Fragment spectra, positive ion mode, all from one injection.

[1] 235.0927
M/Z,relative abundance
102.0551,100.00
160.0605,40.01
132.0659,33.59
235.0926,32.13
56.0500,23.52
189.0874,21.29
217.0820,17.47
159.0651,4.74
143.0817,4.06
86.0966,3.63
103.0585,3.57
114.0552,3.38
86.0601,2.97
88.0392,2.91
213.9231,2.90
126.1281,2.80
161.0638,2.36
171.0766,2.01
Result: Neutral losses: H2O to 217.0820, CH2O2 to 189.0874, C2H5NO2 to 160.0605. Fragments: 217.0820 C8H13N2O5+, 189.0874 C7H13N2O4+, 160.0605 C6H10NO4+, 132.0659 C5H10NO3+, 102.0551 C4H8NO2+, 56.0500 C3H6N+. Likely Ethylenediaminetriacetic acid, O=C(O)CNCCN(CC(=O)O)CC(=O)O (C8H14N2O6, [M+H]+). Likely class: Carboxylic acids and derivatives. Eluted at 2.8 min.
Candidates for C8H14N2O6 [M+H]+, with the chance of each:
  Ethylenediaminetriacetic acid, O=C(O)CNCCN(CC(=O)O)CC(=O)O 0.71
  other 0.29

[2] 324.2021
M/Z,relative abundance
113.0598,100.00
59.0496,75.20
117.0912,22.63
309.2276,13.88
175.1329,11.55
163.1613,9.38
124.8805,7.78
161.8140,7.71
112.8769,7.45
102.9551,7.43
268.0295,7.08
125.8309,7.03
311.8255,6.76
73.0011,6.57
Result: Ion C14H30NO7+, likely [M+NH4]+ of C14H26O7; structure open. A better scan would help confirm this. Eluted at 3.0 min.

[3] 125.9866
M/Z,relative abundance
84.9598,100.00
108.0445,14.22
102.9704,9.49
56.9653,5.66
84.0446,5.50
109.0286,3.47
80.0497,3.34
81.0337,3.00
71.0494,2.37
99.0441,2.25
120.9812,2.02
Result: Probably not a sample metabolite as such: calcium adduct ion, CaC3H4NO2+. Eluted at 2.9 min.

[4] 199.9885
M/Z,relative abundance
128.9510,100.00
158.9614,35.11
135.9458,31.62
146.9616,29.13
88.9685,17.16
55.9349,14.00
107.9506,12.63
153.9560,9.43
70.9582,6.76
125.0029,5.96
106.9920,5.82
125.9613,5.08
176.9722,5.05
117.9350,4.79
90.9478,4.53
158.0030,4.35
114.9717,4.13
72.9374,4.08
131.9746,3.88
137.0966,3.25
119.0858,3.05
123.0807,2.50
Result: Reads as inorganic or metal-containing ion. Eluted at 2.9 min.

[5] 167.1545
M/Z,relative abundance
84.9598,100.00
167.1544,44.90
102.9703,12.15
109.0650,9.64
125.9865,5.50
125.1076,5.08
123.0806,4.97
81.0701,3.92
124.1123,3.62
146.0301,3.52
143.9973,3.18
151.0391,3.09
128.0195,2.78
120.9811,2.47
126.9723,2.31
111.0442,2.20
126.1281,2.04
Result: Ion formula probably C10H19N2+. The call may need more than this one scan. Much of the strong signal is not assigned to this ion. Eluted at 2.9 min.

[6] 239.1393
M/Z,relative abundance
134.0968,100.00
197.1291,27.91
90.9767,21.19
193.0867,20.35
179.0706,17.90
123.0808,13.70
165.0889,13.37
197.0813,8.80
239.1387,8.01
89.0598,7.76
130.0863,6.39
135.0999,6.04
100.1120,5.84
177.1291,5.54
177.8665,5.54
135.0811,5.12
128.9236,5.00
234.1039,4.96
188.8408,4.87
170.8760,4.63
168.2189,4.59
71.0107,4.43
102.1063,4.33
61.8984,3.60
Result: Neutral losses: C2H2O to 197.1291. Ion formula probably C12H19N2O3+. Eluted at 3.0 min.

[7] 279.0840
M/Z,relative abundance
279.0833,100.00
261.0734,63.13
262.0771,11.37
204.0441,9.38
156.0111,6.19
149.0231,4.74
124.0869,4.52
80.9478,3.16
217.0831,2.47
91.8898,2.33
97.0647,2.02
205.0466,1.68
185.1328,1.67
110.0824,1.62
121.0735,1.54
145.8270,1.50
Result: Neutral losses: H2O to 261.0734. Peaks explained: 261.0734 C12H14NaO5+, 149.0231 C8H5O3+. Ion formula probably C12H16NaO6+. Eluted at 2.9 min.

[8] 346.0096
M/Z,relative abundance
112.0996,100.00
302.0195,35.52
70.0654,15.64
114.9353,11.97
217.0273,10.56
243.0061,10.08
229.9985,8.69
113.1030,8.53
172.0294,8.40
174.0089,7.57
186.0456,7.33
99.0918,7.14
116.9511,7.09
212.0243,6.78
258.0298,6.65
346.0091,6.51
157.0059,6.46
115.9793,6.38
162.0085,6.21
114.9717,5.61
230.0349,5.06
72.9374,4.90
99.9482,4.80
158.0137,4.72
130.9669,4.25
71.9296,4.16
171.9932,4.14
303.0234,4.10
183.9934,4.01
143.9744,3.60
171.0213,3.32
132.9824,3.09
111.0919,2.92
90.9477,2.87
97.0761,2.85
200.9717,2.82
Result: Probably not a sample metabolite as such: iron adduct ion, FeC10H14N2O8+. A better scan would help confirm this. Eluted at 3.0 min.

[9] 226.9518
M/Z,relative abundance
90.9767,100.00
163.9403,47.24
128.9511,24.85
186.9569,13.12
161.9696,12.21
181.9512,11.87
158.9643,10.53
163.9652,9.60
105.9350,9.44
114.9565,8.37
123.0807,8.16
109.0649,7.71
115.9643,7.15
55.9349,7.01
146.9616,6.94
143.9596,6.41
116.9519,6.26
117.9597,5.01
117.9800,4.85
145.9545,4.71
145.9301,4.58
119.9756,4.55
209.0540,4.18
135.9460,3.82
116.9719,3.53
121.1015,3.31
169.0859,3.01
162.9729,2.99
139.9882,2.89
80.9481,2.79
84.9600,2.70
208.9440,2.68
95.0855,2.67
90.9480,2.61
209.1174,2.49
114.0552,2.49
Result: Reads as inorganic or metal-containing ion. Eluted at 3.0 min.

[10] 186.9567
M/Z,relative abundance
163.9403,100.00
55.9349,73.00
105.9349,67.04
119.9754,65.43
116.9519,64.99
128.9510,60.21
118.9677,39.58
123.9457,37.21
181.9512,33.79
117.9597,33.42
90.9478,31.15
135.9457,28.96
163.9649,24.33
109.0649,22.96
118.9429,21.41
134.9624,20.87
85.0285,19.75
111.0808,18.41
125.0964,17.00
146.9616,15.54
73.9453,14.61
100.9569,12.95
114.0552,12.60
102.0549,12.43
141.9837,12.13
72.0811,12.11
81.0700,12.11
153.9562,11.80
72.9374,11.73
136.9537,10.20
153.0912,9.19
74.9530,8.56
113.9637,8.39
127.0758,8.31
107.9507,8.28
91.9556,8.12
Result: Reads as inorganic or metal-containing ion. Eluted at 2.9 min.

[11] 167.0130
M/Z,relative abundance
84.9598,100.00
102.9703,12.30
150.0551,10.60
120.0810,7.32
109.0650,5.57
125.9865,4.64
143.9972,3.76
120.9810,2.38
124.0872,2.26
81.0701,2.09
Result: Probably not a sample metabolite as such: calcium adduct ion, CaC5H7N2O2+. Eluted at 2.9 min.

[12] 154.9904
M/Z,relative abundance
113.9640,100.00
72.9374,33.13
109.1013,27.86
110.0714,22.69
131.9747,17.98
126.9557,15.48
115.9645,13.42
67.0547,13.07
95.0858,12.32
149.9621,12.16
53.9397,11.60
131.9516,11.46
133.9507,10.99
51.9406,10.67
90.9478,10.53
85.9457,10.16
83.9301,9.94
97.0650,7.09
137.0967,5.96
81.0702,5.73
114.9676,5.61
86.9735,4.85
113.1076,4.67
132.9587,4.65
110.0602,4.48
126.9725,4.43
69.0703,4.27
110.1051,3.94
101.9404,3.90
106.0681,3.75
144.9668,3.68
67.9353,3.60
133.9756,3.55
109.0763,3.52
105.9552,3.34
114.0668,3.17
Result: Reads as inorganic or metal-containing ion. Eluted at 3.0 min.

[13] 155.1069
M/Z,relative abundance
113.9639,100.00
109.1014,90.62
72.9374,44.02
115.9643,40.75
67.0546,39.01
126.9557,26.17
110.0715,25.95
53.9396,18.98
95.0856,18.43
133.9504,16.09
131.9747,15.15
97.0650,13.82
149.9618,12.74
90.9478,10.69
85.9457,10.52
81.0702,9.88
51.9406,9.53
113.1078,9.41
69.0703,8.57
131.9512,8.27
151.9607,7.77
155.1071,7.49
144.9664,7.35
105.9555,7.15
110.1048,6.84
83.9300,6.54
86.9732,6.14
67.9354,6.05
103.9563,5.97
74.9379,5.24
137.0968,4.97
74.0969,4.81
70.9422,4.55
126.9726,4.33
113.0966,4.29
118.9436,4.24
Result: Neutral losses: CH2O2 to 109.1014, C2H4O2 to 95.0856. Assigned ions: 109.1014 C8H13+, 67.0546 C5H7+. Ion C9H15O2+, likely [M+H]+ of C9H14O2; structure open. Much of the strong signal is not assigned to this ion. Eluted at 3.0 min.

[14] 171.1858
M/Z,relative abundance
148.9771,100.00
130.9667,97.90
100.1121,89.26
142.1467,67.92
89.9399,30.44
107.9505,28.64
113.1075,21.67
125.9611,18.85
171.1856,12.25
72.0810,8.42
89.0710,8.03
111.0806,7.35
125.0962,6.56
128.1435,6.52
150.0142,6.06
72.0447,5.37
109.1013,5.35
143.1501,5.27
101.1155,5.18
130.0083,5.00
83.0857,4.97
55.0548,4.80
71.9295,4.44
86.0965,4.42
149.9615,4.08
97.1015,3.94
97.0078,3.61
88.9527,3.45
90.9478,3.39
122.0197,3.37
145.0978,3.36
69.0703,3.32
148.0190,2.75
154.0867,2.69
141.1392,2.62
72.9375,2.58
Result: The ion is C10H23N2+. A better scan would help confirm this. Much of the strong signal is not assigned to this ion. Eluted at 3.0 min.

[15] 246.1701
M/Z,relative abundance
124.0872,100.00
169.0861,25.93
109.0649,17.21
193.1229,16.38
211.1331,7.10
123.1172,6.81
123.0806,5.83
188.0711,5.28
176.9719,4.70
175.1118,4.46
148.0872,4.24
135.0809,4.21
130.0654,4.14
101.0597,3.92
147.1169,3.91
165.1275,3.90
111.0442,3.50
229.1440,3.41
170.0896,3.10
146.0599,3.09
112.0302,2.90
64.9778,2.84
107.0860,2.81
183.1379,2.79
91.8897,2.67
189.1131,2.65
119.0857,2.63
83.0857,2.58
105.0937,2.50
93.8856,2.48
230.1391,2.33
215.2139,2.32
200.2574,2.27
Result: Peaks explained: 169.0861 C9H13O3+, 109.0649 C7H9O+. Ion C12H24NO4+, likely [M+NH4]+ of C12H20O4; structure open. Eluted at 2.9 min.

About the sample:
Species: Homo sapiens
Mass spectrometer: Q Exactive
Study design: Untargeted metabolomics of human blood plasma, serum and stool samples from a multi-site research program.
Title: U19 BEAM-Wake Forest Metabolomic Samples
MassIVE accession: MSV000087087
